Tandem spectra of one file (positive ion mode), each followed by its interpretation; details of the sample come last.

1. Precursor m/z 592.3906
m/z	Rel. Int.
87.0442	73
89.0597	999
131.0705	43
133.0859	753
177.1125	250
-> Likely formula C26H54O13 ([M+NH4]+, ion C26H58NO13+). Likely class: Organooxygen compounds. Retention time: 3.0 min.
Fragment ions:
- 177.1125 = C8H17O4+
- 133.0859 = C6H13O3+
- 131.0705 = C6H11O3+
- 89.0597 = C4H9O2+
- 87.0442 = C4H7O2+
Possible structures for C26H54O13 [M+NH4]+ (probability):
- CCOCCOCCOCCOCCOCCOCCOCCOCCOCCOCCOCCOCCO, p=16%
- OCCOCCOCCOCCOCCOCCCCOCCOCCOCCOCCOCCOCCO, p=9%
- none of these, p=75%

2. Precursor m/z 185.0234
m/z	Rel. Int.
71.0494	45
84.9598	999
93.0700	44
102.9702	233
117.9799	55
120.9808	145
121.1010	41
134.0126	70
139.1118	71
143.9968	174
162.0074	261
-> Probably not a sample metabolite as such: calcium adduct ion, CaC5H9N2O3+. Retention time: 3.0 min.

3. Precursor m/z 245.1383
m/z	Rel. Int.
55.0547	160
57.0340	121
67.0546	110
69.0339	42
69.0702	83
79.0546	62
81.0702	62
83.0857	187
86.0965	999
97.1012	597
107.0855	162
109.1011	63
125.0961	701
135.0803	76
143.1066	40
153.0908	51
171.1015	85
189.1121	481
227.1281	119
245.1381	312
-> Precursor loses H2O to 227.1281, C6H10O5 to 83.0857. Small ions: 109.1011 C8H13+, 107.0855 C8H11+, 97.1012 C7H13+, 86.0965 C5H12N+, 83.0857 C6H11+, 81.0702 C6H9+, 79.0546 C6H7+, 69.0702 C5H9+, 67.0546 C5H7+, 57.0340 C3H5O+, 55.0547 C4H7+. Possible markers: 86.0965 (leucine or isoleucine immonium). No formula scored well. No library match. Retention time: 3.0 min.

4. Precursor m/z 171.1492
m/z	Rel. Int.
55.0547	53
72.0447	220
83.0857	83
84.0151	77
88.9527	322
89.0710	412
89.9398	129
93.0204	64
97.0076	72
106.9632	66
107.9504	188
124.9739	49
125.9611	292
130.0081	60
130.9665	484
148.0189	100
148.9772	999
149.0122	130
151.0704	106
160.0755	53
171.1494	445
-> Tentative composition C9H19N2O+. Some main peaks are unassigned, so the spectrum may be mixed. Retention time: 3.0 min.

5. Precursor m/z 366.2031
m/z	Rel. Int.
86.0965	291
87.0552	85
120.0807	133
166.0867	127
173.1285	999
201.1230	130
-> [M+H]+ of C18H27N3O5; a weak lead is Ser-Leu-Phe, CC(C)CC(NC(=O)C(N)CO)C(=O)NC(Cc1ccccc1)C(=O)O or something close to it. Likely class: Polypeptides. Retention time: 3.0 min.
Fragment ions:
- 201.1230 = C9H17N2O3+
- 173.1285 = C8H17N2O2+
- 166.0867 = C9H12NO2+
- 120.0807 = C8H10N+
- 87.0552 = C3H7N2O+
- 86.0965 = C5H12N+
Possible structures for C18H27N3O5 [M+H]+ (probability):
- Ser-Leu-Phe, CC(C)CC(NC(=O)C(N)CO)C(=O)NC(Cc1ccccc1)C(=O)O, p=26%
- Ser-Ile-Phe, CCC(C)C(NC(=O)C(N)CO)C(=O)NC(Cc1ccccc1)C(=O)O, p=7%
- none of these, p=67%

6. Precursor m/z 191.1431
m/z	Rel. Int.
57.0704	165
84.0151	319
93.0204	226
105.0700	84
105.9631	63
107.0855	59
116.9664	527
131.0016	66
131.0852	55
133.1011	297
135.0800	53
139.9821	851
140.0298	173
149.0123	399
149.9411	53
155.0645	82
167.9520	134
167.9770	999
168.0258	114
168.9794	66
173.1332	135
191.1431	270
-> Tentative composition C13H19O+. Some main peaks are unassigned, so the spectrum may be mixed. Retention time: 3.0 min.

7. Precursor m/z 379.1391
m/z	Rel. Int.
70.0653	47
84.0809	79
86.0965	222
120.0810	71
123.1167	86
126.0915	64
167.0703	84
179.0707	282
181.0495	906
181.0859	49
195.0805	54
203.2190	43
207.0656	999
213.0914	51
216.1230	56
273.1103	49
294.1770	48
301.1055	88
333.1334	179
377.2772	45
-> Precursor loses CH2O2 to 333.1334. Small ions: 123.1167 C9H15+, 120.0810 C8H10N+, 86.0965 C5H12N+, 84.0809 C5H10N+. Possible markers: 86.0965 (leucine or isoleucine immonium). Tentative formulas, best first: C20H19N4O4+ (91% of fragment height). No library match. Retention time: 3.0 min.

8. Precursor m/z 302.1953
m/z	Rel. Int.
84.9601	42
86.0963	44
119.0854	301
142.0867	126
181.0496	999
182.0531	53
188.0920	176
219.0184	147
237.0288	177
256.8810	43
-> Ion formula C15H28NO5+; adduct and structure open. This scan alone may not settle the call. Some main peaks are unassigned, so the spectrum may be mixed. Retention time: 3.0 min.

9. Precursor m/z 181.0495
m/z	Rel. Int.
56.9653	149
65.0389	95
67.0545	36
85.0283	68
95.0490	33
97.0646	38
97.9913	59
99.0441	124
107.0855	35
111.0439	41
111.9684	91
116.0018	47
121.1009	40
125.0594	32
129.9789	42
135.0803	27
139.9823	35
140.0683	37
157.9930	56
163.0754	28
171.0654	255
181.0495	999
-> Ion formula C9H9O4+; adduct and structure open. Retention time: 3.0 min.

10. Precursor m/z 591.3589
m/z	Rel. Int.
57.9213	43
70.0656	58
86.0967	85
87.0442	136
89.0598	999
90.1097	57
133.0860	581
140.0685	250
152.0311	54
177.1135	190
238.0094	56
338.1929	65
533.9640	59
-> Likely HO-PEG13-OH, OCCOCCOCCOCCOCCOCCOCCOCCOCCOCCOCCOCCOCCO or a close isomer (C26H54O14, [M+H]+). Likely class: Organooxygen compounds. Retention time: 3.1 min.
Fragment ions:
- 133.0860 = C6H13O3+
- 89.0598 = C4H9O2+
- 87.0442 = C4H7O2+
Possible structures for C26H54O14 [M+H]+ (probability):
- HO-PEG13-OH, OCCOCCOCCOCCOCCOCCOCCOCCOCCOCCOCCOCCOCCO, p=47%
- none of these, p=53%

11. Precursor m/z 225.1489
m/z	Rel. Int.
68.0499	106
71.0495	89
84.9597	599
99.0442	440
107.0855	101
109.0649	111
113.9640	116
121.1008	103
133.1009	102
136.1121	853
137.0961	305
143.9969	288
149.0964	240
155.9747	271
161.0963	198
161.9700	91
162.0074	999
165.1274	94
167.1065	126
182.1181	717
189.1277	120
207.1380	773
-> Tentative composition C13H21O3+. Some main peaks are unassigned, so the spectrum may be mixed. Retention time: 3.1 min.

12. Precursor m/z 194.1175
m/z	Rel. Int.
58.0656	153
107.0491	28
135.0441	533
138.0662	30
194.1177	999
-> [M]+ of C11H16NO2; a weak lead is (4-carboxyphenyl)methyl-trimethylazanium, C[N+](C)(C)Cc1ccc(C(=O)O)cc1 or something close to it. Retention time: 3.1 min.
Fragment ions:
- 194.1177 = precursor
- 135.0441 = C8H7O2+
- 107.0491 = C7H7O+
- 58.0656 = C3H8N+
Possible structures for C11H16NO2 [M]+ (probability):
- (4-carboxyphenyl)methyl-trimethylazanium, C[N+](C)(C)Cc1ccc(C(=O)O)cc1, p=48%
- (3-carboxyphenyl)methyl-trimethylazanium, C[N+](C)(C)Cc1cccc(C(=O)O)c1, p=6%
- none of these, p=46%

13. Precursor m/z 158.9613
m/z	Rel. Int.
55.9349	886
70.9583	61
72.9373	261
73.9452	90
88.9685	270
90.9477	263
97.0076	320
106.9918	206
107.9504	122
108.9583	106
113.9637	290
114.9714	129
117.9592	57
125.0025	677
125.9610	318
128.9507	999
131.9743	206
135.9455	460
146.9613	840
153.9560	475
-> Reads as inorganic or metal-containing ion. Retention time: 3.1 min.

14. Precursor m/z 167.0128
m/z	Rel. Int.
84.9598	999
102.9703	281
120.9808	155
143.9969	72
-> Reads as inorganic or metal-containing ion. Retention time: 3.1 min.

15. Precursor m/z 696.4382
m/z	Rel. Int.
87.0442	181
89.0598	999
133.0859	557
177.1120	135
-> [M+NH4]+ of C30H62O16, probably HO-PEG15-OH, OCCOCCOCCOCCOCCOCCOCCOCCOCCOCCOCCOCCOCCOCCOCCO. Likely class: Organooxygen compounds. Retention time: 3.2 min.
Fragment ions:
- 177.1120 = C8H17O4+ (*CCOCCOCCOCCO)
- 133.0859 = C6H13O3+ (*CCOCCOCCO)
- 89.0598 = C4H9O2+ (*CCOCCO)
- 87.0442 = C4H7O2+
Possible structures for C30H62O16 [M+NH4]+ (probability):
- HO-PEG15-OH, OCCOCCOCCOCCOCCOCCOCCOCCOCCOCCOCCOCCOCCOCCOCCO, p=74%
- none of these, p=26%

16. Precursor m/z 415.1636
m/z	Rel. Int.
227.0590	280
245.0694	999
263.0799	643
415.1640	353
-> Tentative formulas, best first: C17H27N4O6S+ (100% of fragment height). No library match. Retention time: 3.2 min.

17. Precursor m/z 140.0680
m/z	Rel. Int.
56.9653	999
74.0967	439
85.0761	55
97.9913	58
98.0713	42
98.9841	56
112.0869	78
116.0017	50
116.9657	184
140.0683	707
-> No formula scored well. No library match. Retention time: 3.3 min.

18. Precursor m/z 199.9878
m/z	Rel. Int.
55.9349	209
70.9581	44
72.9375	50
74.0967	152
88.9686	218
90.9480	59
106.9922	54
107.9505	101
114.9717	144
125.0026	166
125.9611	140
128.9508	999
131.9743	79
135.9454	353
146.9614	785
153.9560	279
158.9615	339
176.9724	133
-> Reads as inorganic or metal-containing ion. Retention time: 3.3 min.

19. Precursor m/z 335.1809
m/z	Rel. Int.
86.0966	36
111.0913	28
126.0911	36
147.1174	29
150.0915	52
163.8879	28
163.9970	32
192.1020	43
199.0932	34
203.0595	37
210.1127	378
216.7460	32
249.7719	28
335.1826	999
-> Tentative composition C17H28NaO5+. This scan alone may not settle the call. Retention time: 3.3 min.

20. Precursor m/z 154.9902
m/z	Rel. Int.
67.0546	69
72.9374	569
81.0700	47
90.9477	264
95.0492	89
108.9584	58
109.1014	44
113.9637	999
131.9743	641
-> Reads as inorganic or metal-containing ion. Retention time: 3.3 min.

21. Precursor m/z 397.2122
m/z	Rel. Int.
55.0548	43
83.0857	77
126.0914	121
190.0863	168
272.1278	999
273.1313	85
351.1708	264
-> Tentative composition C23H29N2O4+. Retention time: 3.4 min.
Fragment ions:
- 351.1708 = C21H23N2O3+
- 272.1278 = C16H18NO3+
- 190.0863 = C11H12NO2+
- 126.0914 = C7H12NO+
- 83.0857 = C6H11+
- 55.0548 = C4H7+

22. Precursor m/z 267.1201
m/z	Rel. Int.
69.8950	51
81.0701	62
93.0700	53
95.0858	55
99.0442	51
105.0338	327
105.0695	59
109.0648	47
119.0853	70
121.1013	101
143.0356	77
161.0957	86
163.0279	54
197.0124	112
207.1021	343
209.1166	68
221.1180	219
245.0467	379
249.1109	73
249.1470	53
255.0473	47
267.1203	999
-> Tentative composition C12H20NaO5+. Retention time: 3.4 min.
Fragment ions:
- 267.1203 = precursor
- 249.1109 = C12H18NaO4+
- 209.1166 = C12H17O3+
- 207.1021 = C12H15O3+
- 161.0957 = C11H13O+
- 121.1013 = C9H13+
- 119.0853 = C9H11+
- 109.0648 = C7H9O+
- 105.0695 = C8H9+
- 105.0338 = C7H5O+
- 99.0442 = C5H7O2+
- 95.0858 = C7H11+
- 93.0700 = C7H9+
- 81.0701 = C6H9+

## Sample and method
Organism: Homo sapiens
Acquired on: Q Exactive
Dose: 20 mg feces
Method: C18 RP-UHPLC Q Exactive positive
Material: feces
Dilution factor: DF10
Study: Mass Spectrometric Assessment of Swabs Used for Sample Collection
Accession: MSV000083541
